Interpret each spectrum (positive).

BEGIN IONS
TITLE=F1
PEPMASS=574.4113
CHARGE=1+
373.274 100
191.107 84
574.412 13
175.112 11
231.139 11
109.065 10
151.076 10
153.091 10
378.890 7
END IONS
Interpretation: Ranked ion formulas (unconfirmed): C34H56NO6+ (score 0.55, explains 80%). If C34H56NO6+: main product ions: 373.274 C24H37O3+, 231.139 C15H19O2+, 191.107 C12H15O2+, 175.112 C12H15O+, 153.091 C9H13O2+, 151.076 C9H11O2+, 109.065 C7H9O+. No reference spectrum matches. tR 7.1 min.

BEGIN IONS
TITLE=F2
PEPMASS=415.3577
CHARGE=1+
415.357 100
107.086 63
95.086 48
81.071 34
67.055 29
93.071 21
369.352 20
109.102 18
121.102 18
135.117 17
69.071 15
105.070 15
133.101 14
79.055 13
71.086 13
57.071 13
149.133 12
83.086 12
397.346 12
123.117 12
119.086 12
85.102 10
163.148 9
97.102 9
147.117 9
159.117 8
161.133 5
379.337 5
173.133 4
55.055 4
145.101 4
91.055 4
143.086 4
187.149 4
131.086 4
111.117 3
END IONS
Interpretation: C28H47O2+; most likely C28H46O2 as [M+H]+. No structure assigned. tR 7.2 min.
Peak assignments: 55.055 = C4H7+ | 57.071 = C4H9+ | 67.055 = C5H7+ | 69.071 = C5H9+ | 71.086 = C5H11+ | 79.055 = C6H7+ | 81.071 = C6H9+ | 83.086 = C6H11+ | 85.102 = C6H13+ | 91.055 = C7H7+ | 93.071 = C7H9+ | 95.086 = C7H11+ | 97.102 = C7H13+ | 105.070 = C8H9+ | 107.086 = C8H11+ | 109.102 = C8H13+ | 111.117 = C8H15+ | 119.086 = C9H11+ | 121.102 = C9H13+ | 123.117 = C9H15+ | 131.086 = C10H11+ | 133.101 = C10H13+ | 135.117 = C10H15+ | 143.086 = C11H11+ | 145.101 = C11H13+ | 147.117 = C11H15+ | 149.133 = C11H17+ | 159.117 = C12H15+ | 161.133 = C12H17+ | 163.148 = C12H19+ | 173.133 = C13H17+ | 187.149 = C14H19+ | 369.352 = C27H45+ (CH2O2 lost) | 379.337 = C28H43+ (2 H2O lost) | 415.357 = C28H47O2+ (precursor)
Possible structures for C28H46O2 [M+H]+ (probability): 7-Ketocampesterol, CC(C)C(C)CCC(C)C1CCC2C3C(=O)C=C4CC(O)CCC4(C)C3CCC12C, p=12% | CC(C)C(C)CCC(C)C1CCC2C3C(C=O)=C4CC(O)CCC4(C)C3CCC12C, p=10% | 5a-Campestan-3,6-dion, CC(C)C(C)CCC(C)C1CCC2C3CC(=O)C4CC(=O)CCC4(C)C3CCC12C, p=4% | CCC(CCCC1CCC2C3C(=O)C=C4CC(O)CCC4(C)C3CCC12C)C(C)C, p=4% | CC(CCCC(C)(C)C)C1CCC2C3C(=O)C=C4CC(O)CCC4(C)C3CCC12C, p=3% | other, p=67%

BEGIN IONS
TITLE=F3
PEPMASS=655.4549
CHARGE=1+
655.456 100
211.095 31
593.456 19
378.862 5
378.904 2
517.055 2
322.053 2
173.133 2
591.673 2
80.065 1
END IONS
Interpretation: Low-mass fragments fit 173.133 C13H17+. Ranked ion formulas (unconfirmed): C38H64NaO7+ (score 0.19, explains 54%). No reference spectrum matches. tR 7.2 min.

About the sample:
Source: Euonymus indicus
MS platform: Q Exactive
Preparation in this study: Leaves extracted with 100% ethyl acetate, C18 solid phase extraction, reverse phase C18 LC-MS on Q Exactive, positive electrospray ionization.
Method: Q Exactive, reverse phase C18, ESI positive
Material: leaves
Extract: ethyl acetate (100%)
Project: sdiv ecometabolomics toydataset
